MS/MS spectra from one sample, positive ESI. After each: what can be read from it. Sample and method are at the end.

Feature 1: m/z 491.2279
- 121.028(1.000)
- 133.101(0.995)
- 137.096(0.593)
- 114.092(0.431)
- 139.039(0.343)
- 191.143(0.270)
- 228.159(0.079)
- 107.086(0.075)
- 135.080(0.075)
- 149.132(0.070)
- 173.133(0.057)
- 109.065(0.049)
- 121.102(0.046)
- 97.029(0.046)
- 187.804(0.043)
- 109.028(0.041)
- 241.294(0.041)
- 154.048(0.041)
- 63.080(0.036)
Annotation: By mass alone: 173.133 C13H17+, 149.132 C11H17+, 139.039 C7H7O3+, 137.096 C9H13O+, 135.080 C9H11O+, 114.092 C6H12NO+, 107.086 C8H11+. Retention time: 2.9 min.

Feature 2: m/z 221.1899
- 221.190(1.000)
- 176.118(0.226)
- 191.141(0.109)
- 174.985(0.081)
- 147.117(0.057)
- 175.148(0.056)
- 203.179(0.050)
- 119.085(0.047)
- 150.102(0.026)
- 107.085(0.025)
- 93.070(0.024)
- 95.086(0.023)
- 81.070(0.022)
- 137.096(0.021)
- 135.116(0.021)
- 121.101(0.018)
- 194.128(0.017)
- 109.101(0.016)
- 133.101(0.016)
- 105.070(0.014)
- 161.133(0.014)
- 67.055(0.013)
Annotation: By mass alone: 150.102 C8H12N3+, 147.117 C11H15+, 137.096 C9H13O+, 119.085 C9H11+, 109.101 C8H13+, 107.085 C8H11+, 105.070 C8H9+, 95.086 C7H11+, 93.070 C7H9+, 81.070 C6H9+, 67.055 C5H7+. Retention time: 3.3 min.

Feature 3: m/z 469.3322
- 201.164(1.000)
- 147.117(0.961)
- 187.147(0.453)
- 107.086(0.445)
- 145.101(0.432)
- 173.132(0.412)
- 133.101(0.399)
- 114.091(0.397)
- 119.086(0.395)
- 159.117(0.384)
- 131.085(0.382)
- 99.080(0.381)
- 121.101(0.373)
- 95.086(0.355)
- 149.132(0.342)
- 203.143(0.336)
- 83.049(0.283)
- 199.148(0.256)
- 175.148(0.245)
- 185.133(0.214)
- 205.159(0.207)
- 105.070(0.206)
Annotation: By mass alone: 159.117 C12H15+, 149.132 C11H17+, 147.117 C11H15+, 145.101 C11H13+, 131.085 C10H11+, 119.086 C9H11+, 114.091 C6H12NO+, 107.086 C8H11+, 105.070 C8H9+, 99.080 C6H11O+, 95.086 C7H11+, 83.049 C5H7O+. Retention time: 3.0 min.

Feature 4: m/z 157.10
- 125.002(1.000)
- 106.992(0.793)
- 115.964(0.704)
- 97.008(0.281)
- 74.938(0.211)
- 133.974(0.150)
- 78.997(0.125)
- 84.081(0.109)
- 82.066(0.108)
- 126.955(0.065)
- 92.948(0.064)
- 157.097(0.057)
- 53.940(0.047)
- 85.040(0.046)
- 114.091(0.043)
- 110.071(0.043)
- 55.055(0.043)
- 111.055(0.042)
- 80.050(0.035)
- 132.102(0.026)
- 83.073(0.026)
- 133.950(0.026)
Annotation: Not annotated. Retention time: 2.9 min.

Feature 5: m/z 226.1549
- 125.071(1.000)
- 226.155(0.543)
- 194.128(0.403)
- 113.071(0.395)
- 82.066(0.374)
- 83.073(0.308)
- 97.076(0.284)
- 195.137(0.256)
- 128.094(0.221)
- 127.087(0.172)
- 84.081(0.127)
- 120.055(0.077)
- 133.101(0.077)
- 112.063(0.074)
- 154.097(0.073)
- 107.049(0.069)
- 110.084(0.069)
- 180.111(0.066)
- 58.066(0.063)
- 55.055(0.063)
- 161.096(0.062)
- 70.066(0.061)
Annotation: By mass alone: 154.097 C7H12N3O+, 127.087 C6H11N2O+, 125.071 C6H9N2O+, 113.071 C5H9N2O+, 107.049 C7H7O+, 97.076 C5H9N2+, 82.066 C5H8N+, 70.066 C4H8N+, 55.055 C4H7+. Retention time: 3.1 min.

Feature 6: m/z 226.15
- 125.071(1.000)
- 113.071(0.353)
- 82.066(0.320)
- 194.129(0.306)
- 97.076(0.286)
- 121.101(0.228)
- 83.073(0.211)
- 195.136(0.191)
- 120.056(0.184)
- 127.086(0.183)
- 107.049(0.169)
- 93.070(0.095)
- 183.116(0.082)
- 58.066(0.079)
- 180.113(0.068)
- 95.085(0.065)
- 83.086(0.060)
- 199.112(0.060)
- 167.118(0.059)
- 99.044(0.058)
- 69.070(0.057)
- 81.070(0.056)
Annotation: Unassigned. Retention time: 3.0 min.

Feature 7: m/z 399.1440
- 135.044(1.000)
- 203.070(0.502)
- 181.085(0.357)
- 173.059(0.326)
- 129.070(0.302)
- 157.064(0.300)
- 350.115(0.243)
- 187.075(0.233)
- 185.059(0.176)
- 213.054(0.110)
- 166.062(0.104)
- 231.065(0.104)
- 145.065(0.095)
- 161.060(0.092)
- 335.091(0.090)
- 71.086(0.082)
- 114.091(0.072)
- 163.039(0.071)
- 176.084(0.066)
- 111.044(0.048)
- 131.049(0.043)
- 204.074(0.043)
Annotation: By mass alone: 157.064 C11H9O+, 129.070 C10H9+, 114.091 C6H12NO+, 71.086 C5H11+. Retention time: 3.0 min.

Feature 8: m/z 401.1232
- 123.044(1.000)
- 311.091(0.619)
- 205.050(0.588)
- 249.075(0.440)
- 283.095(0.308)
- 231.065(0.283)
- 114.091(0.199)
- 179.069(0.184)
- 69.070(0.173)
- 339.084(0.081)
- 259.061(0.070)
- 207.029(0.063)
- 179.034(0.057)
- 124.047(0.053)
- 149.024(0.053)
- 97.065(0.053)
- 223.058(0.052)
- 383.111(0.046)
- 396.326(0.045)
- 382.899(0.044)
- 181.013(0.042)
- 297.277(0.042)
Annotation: By mass alone: 123.044 C7H7O2+, 114.091 C6H12NO+, 97.065 C6H9O+, 69.070 C5H9+. Retention time: 3.1 min.

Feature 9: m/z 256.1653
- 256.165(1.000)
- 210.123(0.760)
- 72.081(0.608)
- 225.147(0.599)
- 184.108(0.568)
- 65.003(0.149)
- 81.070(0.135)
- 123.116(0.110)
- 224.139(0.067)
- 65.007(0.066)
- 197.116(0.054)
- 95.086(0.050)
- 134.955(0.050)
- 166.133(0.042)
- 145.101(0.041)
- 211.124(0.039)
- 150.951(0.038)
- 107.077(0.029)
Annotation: By mass alone: 95.086 C7H11+, 81.070 C6H9+, 72.081 C4H10N+. Retention time: 2.8 min.

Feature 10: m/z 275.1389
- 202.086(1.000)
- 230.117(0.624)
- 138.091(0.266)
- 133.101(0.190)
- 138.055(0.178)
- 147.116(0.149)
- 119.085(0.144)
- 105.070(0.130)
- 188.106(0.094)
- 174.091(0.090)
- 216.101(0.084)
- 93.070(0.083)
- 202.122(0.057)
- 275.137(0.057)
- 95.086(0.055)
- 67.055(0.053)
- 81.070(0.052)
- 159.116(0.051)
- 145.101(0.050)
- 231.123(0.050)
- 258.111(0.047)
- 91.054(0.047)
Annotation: By mass alone: 138.091 C8H12NO+, 138.055 C7H8NO2+, 119.085 C9H11+, 105.070 C8H9+, 95.086 C7H11+, 93.070 C7H9+, 81.070 C6H9+, 67.055 C5H7+. Retention time: 3.3 min.

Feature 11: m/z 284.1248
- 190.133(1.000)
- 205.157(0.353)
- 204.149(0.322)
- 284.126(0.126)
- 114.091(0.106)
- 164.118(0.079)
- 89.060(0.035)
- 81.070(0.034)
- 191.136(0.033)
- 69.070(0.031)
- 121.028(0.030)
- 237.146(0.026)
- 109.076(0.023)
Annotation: By mass alone: 164.118 C9H14N3+, 114.091 C6H12NO+. Retention time: 2.8 min.

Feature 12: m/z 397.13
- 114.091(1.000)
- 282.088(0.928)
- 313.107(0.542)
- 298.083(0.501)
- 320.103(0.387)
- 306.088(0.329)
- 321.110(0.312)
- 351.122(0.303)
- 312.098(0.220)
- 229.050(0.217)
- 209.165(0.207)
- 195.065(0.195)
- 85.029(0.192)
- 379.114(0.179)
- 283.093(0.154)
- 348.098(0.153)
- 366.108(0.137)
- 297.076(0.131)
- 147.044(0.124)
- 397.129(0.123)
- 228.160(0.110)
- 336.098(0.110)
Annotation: By mass alone: 114.091 C6H12NO+, 85.029 C4H5O2+. Retention time: 2.9 min.

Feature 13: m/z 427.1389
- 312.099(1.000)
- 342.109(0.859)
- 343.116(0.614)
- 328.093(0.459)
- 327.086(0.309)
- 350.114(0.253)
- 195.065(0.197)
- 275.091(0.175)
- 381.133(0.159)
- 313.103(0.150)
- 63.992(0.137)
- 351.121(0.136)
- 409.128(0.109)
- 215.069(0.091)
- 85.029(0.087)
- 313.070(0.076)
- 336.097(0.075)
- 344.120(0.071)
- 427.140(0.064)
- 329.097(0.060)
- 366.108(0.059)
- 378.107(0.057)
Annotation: By mass alone: 85.029 C4H5O2+. Retention time: 3.1 min.

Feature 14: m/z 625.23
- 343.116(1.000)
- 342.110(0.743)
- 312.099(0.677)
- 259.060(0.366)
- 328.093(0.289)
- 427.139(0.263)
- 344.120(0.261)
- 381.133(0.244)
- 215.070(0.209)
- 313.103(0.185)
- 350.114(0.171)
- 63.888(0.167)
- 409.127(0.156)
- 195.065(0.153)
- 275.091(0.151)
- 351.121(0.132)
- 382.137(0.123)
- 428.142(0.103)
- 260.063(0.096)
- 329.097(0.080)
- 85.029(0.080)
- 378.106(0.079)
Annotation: C29H38NO14+; most likely C29H34O14 as [M+NH4]+. No structure assigned. The selected precursor is its M+1 isotope peak. (p = 0.80). Retention time: 3.1 min.

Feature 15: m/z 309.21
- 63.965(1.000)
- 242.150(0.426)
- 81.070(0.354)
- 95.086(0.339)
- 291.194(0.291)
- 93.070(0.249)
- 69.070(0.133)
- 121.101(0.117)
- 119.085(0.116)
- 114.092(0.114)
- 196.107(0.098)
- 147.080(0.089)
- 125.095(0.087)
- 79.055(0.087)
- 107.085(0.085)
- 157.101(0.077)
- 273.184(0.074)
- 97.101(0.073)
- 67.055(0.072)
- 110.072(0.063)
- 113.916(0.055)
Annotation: By mass alone: 119.085 C9H11+, 110.072 C5H8N3+, 107.085 C8H11+, 97.101 C7H13+, 95.086 C7H11+, 93.070 C7H9+, 81.070 C6H9+, 79.055 C6H7+, 69.070 C5H9+, 67.055 C5H7+. Retention time: 3.1 min.

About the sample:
Organism: Euphorbiaceae
Instrument: Q-Exactive Plus
Preparation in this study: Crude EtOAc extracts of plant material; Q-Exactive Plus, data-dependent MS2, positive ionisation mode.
Material: plant crude extract
Method: Q-Exactive Plus, ddMS2, positive mode
Setting: New Caledonia
Extract: ethyl acetate
Dataset: New Caledonian Euphorbiaceae part1
